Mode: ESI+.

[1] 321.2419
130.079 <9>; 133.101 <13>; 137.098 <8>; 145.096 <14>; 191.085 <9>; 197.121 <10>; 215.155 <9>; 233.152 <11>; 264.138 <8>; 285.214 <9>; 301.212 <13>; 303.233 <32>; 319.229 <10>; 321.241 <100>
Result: Tentative composition C20H33O3+. Retention time: 9.8 min.

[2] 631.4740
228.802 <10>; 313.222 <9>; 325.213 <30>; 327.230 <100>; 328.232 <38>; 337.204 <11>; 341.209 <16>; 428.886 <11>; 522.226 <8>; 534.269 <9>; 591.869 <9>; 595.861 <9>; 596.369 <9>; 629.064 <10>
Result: Tentative composition C40H64NaO4+. This scan alone may not settle the call. Retention time: 9.8 min.

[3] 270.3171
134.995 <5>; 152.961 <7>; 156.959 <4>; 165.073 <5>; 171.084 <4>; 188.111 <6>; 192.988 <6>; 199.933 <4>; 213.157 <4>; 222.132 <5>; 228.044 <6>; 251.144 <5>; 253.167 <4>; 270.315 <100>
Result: Tentative composition C18H40N+. Retention time: 10.2 min.

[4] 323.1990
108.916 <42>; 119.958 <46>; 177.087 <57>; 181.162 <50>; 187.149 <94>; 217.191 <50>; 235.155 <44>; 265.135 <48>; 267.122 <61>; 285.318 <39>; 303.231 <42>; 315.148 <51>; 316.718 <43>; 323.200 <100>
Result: Tentative formulas, best first: C17H27N2O4+ 0.32. Retention time: 10.4 min.

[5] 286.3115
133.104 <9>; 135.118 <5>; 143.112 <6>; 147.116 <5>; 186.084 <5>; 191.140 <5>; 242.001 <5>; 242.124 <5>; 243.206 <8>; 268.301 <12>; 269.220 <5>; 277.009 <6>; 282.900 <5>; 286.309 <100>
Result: Tentative composition C18H40NO+. Retention time: 10.9 min.

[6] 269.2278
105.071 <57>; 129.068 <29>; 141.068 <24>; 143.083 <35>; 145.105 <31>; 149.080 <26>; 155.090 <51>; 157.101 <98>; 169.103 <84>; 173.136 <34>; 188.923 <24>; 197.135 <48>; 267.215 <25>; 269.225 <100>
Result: Tentative composition C20H29+. Much of the strong signal is not assigned to this ion. Retention time: 11.4 min.

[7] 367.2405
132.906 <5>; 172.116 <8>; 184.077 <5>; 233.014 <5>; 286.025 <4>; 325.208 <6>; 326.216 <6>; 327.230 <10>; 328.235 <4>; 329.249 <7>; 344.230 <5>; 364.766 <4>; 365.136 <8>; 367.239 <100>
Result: Unassigned. Retention time: 11.4 min.

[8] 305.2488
105.071 <7> C8H9+; 107.086 <10> C8H11+; 119.085 <11> C9H11+; 121.101 <10> C9H13+; 133.099 <8> C10H13+; 149.094 <8> C10H13O+; 177.162 <13> C13H21+; 203.179 <8> C15H23+; 207.137 <10> C13H19O2+ (loss of C7H14); 217.156 <8> C15H21O+ (loss of C5H12O); 221.153 <15> C14H21O2+ (loss of C6H12); 269.227 <8> C20H29+ (loss of 2 H2O); 287.233 <25>; 305.247 <100> C20H33O2+ (precursor)
Result: Tentatively the lipid FA 20:4 (C20H32O2, [M+H]+). Retention time: 11.8 min.

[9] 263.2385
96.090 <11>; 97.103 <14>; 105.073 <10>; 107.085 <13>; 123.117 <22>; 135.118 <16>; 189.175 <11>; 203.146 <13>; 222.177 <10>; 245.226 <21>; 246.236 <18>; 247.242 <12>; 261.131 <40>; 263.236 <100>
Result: Tentative composition C18H31O+. Retention time: 11.9 min.

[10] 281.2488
109.102 <24> C8H13+; 119.085 <18> C9H11+; 125.132 <21> C9H17+; 133.102 <18> C10H13+; 161.132 <36>; 175.148 <20>; 179.143 <22> C12H19O+; 181.159 <27> C12H21O+; 189.164 <19>; 193.159 <19> C13H21O+ (loss of C5H12O); 245.226 <74> C18H29+ (loss of 2 H2O); 246.228 <24>; 263.235 <100> C18H31O+ (loss of H2O); 281.247 <20> C18H33O2+ (precursor)
Result: Probably FA 18:2, C18H32O2, as [M+H]+. Retention time: 11.9 min.

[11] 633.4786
135.117 <14> C10H15+; 136.118 <11>; 149.133 <12> C11H17+; 247.242 <12> C18H31+; 248.243 <23>; 265.250 <29> C18H33O+; 266.255 <25>; 297.278 <100> C19H37O2+; 298.281 <89>; 299.284 <24>; 319.195 <28> C16H31O4S+; 337.204 <67>; 338.207 <20>; 633.474 <45> C35H69O7S+ (precursor)
Result: Tentative composition C35H69O7S+. Retention time: 11.9 min.

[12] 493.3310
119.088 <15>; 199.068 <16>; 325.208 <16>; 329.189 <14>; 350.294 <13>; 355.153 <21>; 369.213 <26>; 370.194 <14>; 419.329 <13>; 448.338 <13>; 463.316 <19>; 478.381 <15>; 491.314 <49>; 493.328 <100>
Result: Precursor loses CH2O to 463.316, C2H2O3 to 419.329. Retention time: 12.0 min.

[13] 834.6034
98.997 <18>; 184.073 <100> C5H15NO4P+; 185.071 <18>; 383.215 <38>; 384.210 <23>; 426.302 <18>; 473.106 <23>; 475.317 <21> C25H48O6P+; 553.445 <27>; 625.794 <18>; 652.597 <30>; 653.599 <28>; 832.574 <19>; 834.600 <84> C48H85NO8P+ (precursor)
Result: Tentatively the lipid PC 40:6 (C48H84NO8P, [M+H]+). Retention time: 12.1 min.

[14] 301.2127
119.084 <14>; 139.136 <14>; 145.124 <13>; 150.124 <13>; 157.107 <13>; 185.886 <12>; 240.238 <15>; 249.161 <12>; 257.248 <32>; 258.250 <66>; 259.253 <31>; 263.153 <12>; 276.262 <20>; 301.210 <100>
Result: Small ions: 145.124 C8H17O2+. Retention time: 12.3 min.

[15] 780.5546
123.114 <7>; 146.981 <50>; 184.074 <30>; 239.235 <8> C16H31O+; 263.237 <7> C18H31O+; 327.226 <8>; 465.239 <11> C25H38O6P+; 575.502 <16> C37H67O4+; 576.506 <7>; 597.483 <18>; 598.489 <8>; 721.478 <6> C41H70O8P+ (loss of C3H9N); 725.566 <6>; 780.551 <100> C44H79NO8P+ (precursor)
Result: Tentative composition C44H79NO8P+. Class: Glycerophospholipids. Retention time: 12.5 min.

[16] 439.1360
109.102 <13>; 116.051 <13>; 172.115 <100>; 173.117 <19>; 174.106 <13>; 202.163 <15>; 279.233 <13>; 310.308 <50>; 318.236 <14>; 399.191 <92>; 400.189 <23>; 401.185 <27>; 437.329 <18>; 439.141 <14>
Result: Small ions: 109.102 C8H13+. Retention time: 12.6 min.

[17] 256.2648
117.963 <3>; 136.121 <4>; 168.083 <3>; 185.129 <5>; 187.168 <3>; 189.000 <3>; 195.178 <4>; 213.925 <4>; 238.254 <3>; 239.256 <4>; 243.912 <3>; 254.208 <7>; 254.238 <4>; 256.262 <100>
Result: Composition C16H34NO+; not identified further. This scan alone may not settle the call. Retention time: 12.7 min.

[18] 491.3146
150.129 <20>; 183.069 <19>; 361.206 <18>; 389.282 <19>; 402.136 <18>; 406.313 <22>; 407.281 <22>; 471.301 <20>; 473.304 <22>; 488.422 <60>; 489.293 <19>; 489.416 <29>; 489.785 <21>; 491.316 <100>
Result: Precursor loses H2O to 473.304, HF to 471.301. Small ions: 150.129 C10H16N+. Retention time: 12.8 min.

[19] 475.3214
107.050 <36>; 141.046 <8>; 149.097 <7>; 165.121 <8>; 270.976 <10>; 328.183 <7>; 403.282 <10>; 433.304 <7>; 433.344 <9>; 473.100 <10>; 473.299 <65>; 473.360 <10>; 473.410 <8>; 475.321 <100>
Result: Precursor loses C2H2O to 433.304. Small ions: 165.121 C6H17N2O3+. Retention time: 12.8 min.

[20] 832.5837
146.981 <59>; 184.072 <61> C5H15NO4P+; 378.330 <13>; 475.314 <13> C25H48O6P+; 477.333 <25>; 479.343 <13>; 647.505 <23>; 649.522 <27>; 649.575 <11>; 650.526 <16>; 652.599 <21>; 653.604 <14>; 830.560 <32>; 832.584 <100> C48H83NO8P+ (precursor)
Result: Tentatively the lipid PC 40:7 (C48H82NO8P, [M+H]+). This scan alone may not settle the call. Retention time: 12.8 min.

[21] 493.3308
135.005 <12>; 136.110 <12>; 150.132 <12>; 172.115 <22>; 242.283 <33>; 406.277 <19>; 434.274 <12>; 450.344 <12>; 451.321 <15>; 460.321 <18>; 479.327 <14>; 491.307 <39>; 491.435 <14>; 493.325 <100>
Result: Precursor loses C2H2O to 451.321. Retention time: 12.8 min.

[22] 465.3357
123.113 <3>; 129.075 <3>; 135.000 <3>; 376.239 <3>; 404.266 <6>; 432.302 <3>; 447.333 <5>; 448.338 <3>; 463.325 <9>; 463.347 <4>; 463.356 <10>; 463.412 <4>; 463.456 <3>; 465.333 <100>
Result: No annotation. Retention time: 12.9 min.

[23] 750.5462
121.103 <12> C9H13+; 124.943 <14>; 125.137 <14>; 146.982 <18> C4H4O4P+; 184.074 <100>; 185.072 <13>; 253.880 <14>; 421.310 <13>; 550.491 <13>; 570.542 <14>; 581.308 <13>; 650.416 <13> C36H61NO7P+; 748.530 <30>; 748.630 <26>
Result: Tentative composition C43H77NO7P+. Retention time: 12.9 min.

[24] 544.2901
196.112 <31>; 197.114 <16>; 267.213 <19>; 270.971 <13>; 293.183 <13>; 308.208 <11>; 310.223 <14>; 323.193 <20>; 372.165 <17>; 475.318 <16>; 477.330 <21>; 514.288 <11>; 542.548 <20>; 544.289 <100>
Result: No confident match or formula. Retention time: 13.0 min.

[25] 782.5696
146.983 <38>; 184.073 <100>; 264.268 <13>; 265.260 <10>; 441.236 <10> C21H39NaO6P+; 449.303 <8>; 518.246 <9>; 593.396 <9>; 598.558 <10>; 721.480 <19>; 723.489 <12> C39H73NaO8P+ (loss of C3H9N); 756.548 <9>; 780.551 <54>; 782.566 <57> C42H82NNaO8P+ (precursor)
Result: Tentative composition C42H82NNaO8P+. This ion alone may not settle the call. Retention time: 13.0 min.

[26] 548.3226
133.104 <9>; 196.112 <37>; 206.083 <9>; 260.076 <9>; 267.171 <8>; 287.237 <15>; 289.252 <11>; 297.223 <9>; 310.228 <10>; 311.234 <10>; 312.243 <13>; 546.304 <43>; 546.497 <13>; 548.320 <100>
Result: Tentative formulas, best first: C30H46NO8+ 0.24. Retention time: 13.2 min.

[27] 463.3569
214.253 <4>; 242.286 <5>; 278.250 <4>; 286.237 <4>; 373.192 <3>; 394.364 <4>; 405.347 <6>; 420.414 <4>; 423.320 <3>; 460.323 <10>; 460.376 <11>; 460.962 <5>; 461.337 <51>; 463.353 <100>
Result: Tentative formulas, best first: C27H47N2O4+ 0.10. Retention time: 13.4 min.

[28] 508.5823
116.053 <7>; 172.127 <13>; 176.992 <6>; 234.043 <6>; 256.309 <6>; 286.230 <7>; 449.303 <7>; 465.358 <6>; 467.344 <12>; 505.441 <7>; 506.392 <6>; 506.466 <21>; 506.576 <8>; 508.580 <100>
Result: Not annotated. Retention time: 13.4 min.

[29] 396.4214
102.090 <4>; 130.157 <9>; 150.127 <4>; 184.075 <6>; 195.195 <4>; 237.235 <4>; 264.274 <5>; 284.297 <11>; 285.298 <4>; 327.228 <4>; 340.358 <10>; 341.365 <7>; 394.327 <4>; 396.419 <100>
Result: Precursor loses C4H8 to 340.358. Small ions: 130.157 C8H20N+. Tentative formulas, best first: C26H54NO+ 0.45. Retention time: 13.5 min.

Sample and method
Organism: Streptococcus infantis
Instrument: maXis
Preparation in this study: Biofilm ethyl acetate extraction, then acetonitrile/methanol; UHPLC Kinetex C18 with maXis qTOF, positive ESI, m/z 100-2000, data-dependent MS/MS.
This injection: material: biofilm extract
Dataset: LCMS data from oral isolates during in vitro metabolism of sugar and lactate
